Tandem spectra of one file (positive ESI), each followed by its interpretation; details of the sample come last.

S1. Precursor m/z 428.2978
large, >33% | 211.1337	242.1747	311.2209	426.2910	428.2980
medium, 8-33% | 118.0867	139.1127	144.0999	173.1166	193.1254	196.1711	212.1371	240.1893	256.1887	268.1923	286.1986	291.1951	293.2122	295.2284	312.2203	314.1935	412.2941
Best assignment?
Low-mass fragments fit 118.0867 C5H12NO2+. Formula: undetermined. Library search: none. Observed at 4.2 min.

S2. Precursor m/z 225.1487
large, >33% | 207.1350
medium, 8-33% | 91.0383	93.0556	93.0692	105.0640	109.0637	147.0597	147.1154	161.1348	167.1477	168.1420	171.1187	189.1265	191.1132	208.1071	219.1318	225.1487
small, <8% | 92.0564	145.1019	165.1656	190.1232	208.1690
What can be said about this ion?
Ion formula probably C13H21O3+. Observed at 4.2 min.

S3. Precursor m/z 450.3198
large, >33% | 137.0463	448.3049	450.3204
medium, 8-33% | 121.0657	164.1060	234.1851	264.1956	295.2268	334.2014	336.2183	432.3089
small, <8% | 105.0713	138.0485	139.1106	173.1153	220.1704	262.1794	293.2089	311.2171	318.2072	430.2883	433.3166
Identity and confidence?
Ion formula probably C26H44NO5+. (p = 0.79). Observed at 4.3 min.
Peaks: 450.3204 = C26H44NO5+ (precursor) | 432.3089 = C26H42NO4+ (H2O lost) | 336.2183 = C19H30NO4+ | 334.2014 = C19H28NO4+ | 318.2072 = C19H28NO3+ | 295.2268 = C18H31O3+ | 293.2089 = C18H29O3+ | 264.1956 = C16H26NO2+ | 262.1794 = C16H24NO2+ | 234.1851 = C15H24NO+ | 220.1704 = C14H22NO+ | 173.1153 = C9H17O3+ | 164.1060 = C10H14NO+ | 139.1106 = C9H15O+ | 121.0657 = C8H9O+ | 105.0713 = C8H9+

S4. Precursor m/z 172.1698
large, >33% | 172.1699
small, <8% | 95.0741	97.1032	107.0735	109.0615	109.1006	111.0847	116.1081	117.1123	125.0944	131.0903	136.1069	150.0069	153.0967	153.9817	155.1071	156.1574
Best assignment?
Ion formula probably C10H22NO+. Observed at 4.3 min.

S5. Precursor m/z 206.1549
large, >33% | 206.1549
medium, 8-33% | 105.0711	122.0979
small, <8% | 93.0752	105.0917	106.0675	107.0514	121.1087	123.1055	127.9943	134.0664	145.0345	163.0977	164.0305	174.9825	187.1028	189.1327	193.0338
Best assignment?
Ion formula probably C13H20NO+. This scan alone may not settle the call. Observed at 4.3 min.

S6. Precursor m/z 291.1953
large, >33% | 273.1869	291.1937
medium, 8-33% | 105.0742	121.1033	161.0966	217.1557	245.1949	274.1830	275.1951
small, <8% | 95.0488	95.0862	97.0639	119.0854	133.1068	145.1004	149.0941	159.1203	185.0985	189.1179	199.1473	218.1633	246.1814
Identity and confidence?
The ion is C18H27O3+. Observed at 4.6 min.

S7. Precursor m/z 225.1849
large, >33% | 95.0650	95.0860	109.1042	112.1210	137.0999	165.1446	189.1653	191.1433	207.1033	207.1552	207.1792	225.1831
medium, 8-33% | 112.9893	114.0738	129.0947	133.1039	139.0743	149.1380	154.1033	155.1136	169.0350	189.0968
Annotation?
The ion is C14H25O2+. Observed at 4.8 min.

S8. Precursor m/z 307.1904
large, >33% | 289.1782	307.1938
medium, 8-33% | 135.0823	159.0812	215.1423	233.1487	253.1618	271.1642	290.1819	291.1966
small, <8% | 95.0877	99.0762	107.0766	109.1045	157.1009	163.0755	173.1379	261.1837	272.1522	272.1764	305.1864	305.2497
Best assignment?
Ion C18H27O4+, likely [M+H]+ of C18H26O4; structure open. (p = 0.74). Observed at 4.8 min.
Peaks: 307.1938 = C18H27O4+ (precursor) | 289.1782 = C18H25O3+ (H2O lost) | 261.1837 = C17H25O2+ (CH2O2 lost) | 215.1423 = C15H19O+ (C3H8O3 lost) | 163.0755 = C10H11O2+ | 159.0812 = C11H11O+ | 157.1009 = C12H13+

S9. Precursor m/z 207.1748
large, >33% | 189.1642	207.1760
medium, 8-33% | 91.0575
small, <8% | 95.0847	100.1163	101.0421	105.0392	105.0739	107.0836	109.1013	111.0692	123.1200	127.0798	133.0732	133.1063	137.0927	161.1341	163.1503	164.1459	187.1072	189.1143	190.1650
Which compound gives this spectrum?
Ion C14H23O+, likely [M+H]+ of C14H22O; structure open. (p = 0.72). Observed at 4.8 min.
Peaks: 207.1760 = C14H23O+ (precursor) | 189.1642 = C14H21+ (H2O lost) | 161.1341 = C12H17+ (C2H6O lost) | 109.1013 = C8H13+ (C6H10O lost) | 107.0836 = C8H11+ | 95.0847 = C7H11+
Chance of each structure for C14H22O [M+H]+: CC1=CC2(C=CC(C)O2)C(C(C)C)CC1 (6%) | 2,6,6,7,10-pentamethyl-1-oxaspiro[4.5]deca-3,9-diene, CC1=CCC(C)C(C)(C)C12C=CC(C)O2 (5%) | Etaspirene, CCC1=CCCC(C)(C)C12C=CC(C)O2 (5%) | delta-Methylionone, CC(=O)C(C)=CC1=C(C)CCCC1(C)C (3%) | other (81%)

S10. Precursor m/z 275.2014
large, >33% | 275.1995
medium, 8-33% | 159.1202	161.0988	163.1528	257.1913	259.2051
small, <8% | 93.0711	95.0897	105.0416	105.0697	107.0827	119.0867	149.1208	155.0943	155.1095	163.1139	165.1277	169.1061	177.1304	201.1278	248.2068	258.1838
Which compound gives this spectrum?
Precursor loses H2O to 257.1913. Low-mass fragments fit 93.0711 C7H9+. Tentative formulas, best first: C15H31O2S+, score 0.12. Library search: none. Observed at 4.9 min.

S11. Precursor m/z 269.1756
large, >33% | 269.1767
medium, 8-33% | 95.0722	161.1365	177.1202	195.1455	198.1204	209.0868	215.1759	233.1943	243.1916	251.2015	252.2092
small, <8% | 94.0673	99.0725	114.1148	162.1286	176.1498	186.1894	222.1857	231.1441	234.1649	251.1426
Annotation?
Formula: undetermined. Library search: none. Observed at 4.9 min.

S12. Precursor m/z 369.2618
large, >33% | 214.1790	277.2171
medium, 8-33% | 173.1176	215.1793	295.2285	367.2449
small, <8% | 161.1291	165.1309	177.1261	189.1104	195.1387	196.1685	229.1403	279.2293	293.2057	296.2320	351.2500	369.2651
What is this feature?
Ion formula probably C21H37O5+. Observed at 5.0 min.

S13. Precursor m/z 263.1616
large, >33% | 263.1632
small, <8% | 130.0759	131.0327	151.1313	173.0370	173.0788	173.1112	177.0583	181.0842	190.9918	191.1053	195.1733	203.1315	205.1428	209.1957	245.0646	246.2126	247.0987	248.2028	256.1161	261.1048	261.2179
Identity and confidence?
Ion formula probably C14H24NaO3+. This ion alone may not settle the call. Observed at 5.0 min.

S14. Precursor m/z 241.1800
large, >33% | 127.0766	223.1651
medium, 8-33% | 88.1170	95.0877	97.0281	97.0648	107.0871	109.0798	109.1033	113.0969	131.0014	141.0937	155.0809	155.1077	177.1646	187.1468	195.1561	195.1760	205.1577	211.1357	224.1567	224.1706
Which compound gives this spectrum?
Ion formula probably C14H25O3+. (p = 0.57). Observed at 5.0 min.
Peaks: 205.1577 = C14H21O+ (2 H2O lost) | 195.1760 = C13H23O+ (CH2O2 lost) | 187.1468 = C14H19+ (3 H2O lost) | 177.1646 = C13H21+ (CH2O2 + H2O lost) | 155.1077 = C9H15O2+ (C5H10O lost) | 127.0766 = C7H11O2+ | 113.0969 = C7H13O+ | 107.0871 = C8H11+ | 97.0648 = C6H9O+ | 97.0281 = C5H5O2+

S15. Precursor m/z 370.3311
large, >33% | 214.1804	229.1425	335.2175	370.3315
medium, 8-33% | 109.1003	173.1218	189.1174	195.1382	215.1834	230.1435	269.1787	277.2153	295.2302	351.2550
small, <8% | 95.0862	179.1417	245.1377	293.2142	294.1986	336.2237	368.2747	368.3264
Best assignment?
Ion formula probably C22H44NO3+. Observed at 5.0 min.

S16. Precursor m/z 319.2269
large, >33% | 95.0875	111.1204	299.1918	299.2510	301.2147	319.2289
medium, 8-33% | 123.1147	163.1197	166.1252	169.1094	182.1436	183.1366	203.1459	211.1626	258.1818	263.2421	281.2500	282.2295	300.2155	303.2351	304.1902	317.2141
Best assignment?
Ion formula probably C20H31O3+. Much of the strong signal is not assigned to this ion. Observed at 5.0 min.

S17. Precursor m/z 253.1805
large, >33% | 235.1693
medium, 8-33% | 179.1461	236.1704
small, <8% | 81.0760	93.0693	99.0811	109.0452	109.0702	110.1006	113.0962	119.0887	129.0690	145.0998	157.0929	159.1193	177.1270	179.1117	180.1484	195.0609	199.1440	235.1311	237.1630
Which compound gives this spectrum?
Ion C15H25O3+, likely [M+H]+ of C15H24O3; structure open. (p = 0.72). Observed at 5.1 min.
Peaks: 235.1693 = C15H23O2+ (H2O lost) | 177.1270 = C12H17O+ (C3H8O2 lost) | 129.0690 = C10H9+ | 113.0962 = C7H13O+ | 99.0811 = C6H11O+ | 93.0693 = C7H9+

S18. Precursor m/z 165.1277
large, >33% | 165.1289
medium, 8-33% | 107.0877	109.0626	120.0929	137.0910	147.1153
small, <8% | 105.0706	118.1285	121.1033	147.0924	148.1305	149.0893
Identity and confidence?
Ion C11H17O+, likely [M+H]+ of C11H16O; structure open. Observed at 5.1 min.

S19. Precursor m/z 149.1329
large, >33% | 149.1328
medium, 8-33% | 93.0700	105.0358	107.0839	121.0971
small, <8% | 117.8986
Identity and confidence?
The ion is C11H17+. Observed at 5.2 min.

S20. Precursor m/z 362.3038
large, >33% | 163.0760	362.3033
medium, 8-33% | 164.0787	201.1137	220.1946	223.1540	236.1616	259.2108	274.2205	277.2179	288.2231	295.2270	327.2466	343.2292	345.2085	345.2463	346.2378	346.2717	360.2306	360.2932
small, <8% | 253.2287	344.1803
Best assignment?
Ion formula probably C23H40NO2+. Observed at 5.2 min.

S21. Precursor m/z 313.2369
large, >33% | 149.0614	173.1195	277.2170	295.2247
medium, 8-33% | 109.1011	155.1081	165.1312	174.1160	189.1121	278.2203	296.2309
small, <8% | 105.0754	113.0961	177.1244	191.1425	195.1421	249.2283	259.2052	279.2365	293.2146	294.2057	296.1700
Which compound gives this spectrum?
The ion is C18H33O4+. This scan alone may not settle the call. (p = 0.98). Observed at 5.2 min.
Peaks: 295.2247 = C18H31O3+ (H2O lost) | 277.2170 = C18H29O2+ (2 H2O lost) | 259.2052 = C18H27O+ (3 H2O lost) | 189.1121 = C9H17O4+ | 155.1081 = C9H15O2+ | 149.0614 = C9H9O2+ | 113.0961 = C7H13O+ | 109.1011 = C8H13+

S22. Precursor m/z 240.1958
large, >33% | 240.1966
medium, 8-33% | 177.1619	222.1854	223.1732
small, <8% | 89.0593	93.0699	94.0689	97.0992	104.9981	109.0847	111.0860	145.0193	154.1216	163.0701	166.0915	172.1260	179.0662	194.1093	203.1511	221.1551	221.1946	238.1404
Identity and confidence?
Ion formula probably C14H26NO2+. Observed at 5.2 min.

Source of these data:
Source given for the study: environmental samples
MS platform: maXis
Setting: semi-arid steppe facility
Method: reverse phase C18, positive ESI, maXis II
Material: soil swab near human cadaver
Treatment: cadaver decomposition
Data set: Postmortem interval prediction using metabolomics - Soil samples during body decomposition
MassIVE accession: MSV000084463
